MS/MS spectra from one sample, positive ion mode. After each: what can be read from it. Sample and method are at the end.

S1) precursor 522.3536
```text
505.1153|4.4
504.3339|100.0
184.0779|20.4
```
The ion is C26H53NO7P+. A better scan would help confirm this. Much of the strong signal is not assigned to this ion. RT = 8.3 min

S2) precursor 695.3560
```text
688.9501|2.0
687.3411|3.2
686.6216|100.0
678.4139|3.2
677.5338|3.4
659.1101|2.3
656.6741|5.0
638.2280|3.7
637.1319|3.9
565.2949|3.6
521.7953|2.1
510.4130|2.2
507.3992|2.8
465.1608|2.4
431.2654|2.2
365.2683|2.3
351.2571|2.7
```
Ion formula probably C35H57N2O8P2+. Another ion of the same compound would help confirm this. Much of the strong signal is not assigned to this ion. RT = 7.9 min

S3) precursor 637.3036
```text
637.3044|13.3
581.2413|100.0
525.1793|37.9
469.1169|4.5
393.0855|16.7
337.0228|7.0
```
Losses from the precursor: C4H8 to 581.2413. Candidate ion formulas, none certain: C33H51O8P2+, score 0.41. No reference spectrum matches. RT = 8.4 min

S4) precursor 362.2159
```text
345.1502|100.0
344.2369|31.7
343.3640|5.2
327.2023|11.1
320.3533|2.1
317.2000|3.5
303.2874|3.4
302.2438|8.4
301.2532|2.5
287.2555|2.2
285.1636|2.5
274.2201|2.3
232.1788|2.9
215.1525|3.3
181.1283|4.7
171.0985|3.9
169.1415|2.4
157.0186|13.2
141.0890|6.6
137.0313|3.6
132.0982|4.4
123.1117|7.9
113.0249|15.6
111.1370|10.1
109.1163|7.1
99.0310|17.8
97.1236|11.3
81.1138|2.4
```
The ion is C17H32NO7+. A better scan would help confirm this. RT = 8.7 min

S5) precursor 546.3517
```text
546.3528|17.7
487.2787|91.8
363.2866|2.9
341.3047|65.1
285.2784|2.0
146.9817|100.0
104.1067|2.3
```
Probably LPC 18:0, C26H54NO7P, as [M+Na]+. (p = 0.74). RT = 8.8 min.
Peaks: 146.9817: C2H5NaO4P+; 341.3047: C21H41O3+; 487.2787: C23H45NaO7P+ (loss of C3H9N); 546.3528: C26H54NNaO7P+ precursor

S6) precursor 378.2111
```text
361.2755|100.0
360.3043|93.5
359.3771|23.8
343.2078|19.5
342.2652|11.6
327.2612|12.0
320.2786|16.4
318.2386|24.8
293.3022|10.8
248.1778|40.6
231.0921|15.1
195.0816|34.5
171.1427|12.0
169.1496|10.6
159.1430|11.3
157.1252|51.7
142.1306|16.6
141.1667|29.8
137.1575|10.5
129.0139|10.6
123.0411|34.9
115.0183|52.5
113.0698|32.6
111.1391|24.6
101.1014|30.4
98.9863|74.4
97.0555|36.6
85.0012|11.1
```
No confident formula. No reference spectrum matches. RT = 8.2 min

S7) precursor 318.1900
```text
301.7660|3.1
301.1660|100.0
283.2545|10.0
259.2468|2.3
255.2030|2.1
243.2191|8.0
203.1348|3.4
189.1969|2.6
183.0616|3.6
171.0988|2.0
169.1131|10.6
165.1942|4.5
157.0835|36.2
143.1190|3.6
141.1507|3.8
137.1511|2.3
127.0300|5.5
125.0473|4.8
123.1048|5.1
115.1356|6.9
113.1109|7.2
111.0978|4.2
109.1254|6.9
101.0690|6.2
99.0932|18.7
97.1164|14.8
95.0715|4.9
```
Ion formula probably C15H28NO6+. A better scan would help confirm this. RT = 8.5 min

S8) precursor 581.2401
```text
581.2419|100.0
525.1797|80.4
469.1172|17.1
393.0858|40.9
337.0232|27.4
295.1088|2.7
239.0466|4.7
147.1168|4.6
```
Losses from the precursor: C4H8 to 525.1797. Small ions: 147.1168 C11H15+. Candidate ion formulas, none certain: C29H43O8P2+, score 0.10. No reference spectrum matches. RT = 8.0 min

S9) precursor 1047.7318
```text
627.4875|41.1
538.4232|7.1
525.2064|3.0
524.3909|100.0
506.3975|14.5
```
The ion is C52H109N2O14P2+. A better scan would help confirm this. Much of the strong signal is not assigned to this ion. RT = 9.1 min

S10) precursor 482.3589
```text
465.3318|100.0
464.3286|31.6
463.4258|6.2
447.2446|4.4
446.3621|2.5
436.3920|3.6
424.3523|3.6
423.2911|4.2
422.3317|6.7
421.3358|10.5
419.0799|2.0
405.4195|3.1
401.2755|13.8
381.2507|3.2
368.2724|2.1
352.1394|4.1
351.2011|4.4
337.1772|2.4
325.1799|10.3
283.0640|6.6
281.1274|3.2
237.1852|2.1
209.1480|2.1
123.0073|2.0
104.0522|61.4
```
Ion formula probably C24H53NO6P+. A better scan would help confirm this. RT = 8.4 min

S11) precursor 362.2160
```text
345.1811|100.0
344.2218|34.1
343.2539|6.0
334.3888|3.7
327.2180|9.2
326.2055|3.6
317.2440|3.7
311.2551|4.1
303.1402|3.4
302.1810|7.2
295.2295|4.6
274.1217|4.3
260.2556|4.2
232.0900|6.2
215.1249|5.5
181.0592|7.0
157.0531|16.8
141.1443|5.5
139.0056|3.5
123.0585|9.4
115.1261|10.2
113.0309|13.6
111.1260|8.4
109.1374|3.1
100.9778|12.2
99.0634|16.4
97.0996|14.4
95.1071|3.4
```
The ion is C17H32NO7+. A better scan would help confirm this. RT = 8.2 min

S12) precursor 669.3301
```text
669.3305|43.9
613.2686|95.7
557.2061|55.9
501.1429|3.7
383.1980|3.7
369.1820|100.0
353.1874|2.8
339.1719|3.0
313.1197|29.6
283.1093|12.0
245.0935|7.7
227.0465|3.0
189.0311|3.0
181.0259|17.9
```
Losses from the precursor: C4H8 to 613.2686. Candidate ion formulas, none certain: C34H55O9P2+, score 0.16. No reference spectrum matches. RT = 8.9 min

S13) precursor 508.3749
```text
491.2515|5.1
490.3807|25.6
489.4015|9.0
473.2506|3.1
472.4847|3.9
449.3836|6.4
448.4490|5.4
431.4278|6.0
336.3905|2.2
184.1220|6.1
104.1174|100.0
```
Ion formula probably C26H55NO6P+. A better scan would help confirm this. RT = 8.5 min

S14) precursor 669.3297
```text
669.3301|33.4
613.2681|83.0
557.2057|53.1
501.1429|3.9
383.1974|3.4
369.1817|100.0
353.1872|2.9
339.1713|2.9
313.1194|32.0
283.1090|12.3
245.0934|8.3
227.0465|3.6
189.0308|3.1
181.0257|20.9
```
Losses from the precursor: C4H8 to 613.2681. Candidate ion formulas, none certain: C34H55O9P2+, score 0.26. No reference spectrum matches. RT = 8.2 min

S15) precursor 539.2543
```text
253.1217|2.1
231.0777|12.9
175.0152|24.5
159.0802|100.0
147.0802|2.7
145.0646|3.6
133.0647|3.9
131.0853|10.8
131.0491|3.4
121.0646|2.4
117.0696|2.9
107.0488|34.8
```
Small ions: 131.0853 C10H11+, 107.0488 C7H7O+. Candidate ion formulas, none certain: C31H40O6P+, score 0.34. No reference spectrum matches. RT = 8.9 min

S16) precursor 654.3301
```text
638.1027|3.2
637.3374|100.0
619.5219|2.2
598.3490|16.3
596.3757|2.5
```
Ion formula probably C33H54NO8P2+. A better scan would help confirm this. Much of the strong signal is not assigned to this ion. RT = 8.2 min

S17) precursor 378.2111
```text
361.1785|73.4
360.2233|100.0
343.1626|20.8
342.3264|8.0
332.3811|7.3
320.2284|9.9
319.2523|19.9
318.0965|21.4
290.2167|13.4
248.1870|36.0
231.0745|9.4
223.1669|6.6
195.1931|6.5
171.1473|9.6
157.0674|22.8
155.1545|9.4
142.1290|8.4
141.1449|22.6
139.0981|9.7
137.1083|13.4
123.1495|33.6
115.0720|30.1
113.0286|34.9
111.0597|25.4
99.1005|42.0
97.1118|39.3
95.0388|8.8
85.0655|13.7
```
Ion formula probably C17H32NO8+. A better scan would help confirm this. RT = 8.8 min

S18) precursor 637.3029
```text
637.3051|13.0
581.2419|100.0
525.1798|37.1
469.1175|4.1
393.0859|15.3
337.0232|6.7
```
Ion formula probably C33H51O8P2+. Another ion of the same compound would help confirm this. (p = 0.71). RT = 8.0 min.
Peaks: 337.0232: C11H15O8P2+; 393.0859: C15H23O8P2+; 469.1175: C21H27O8P2+ (loss of C12H24); 525.1798: C25H35O8P2+ (loss of C8H16); 581.2419: C29H43O8P2+ (loss of C4H8); 637.3051: C33H51O8P2+ precursor

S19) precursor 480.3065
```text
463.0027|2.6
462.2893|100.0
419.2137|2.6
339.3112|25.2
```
Ion formula probably C23H47NO7P+. A better scan would help confirm this. RT = 8.1 min

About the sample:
Mass spectrometer: LTQ Velos ETD
Run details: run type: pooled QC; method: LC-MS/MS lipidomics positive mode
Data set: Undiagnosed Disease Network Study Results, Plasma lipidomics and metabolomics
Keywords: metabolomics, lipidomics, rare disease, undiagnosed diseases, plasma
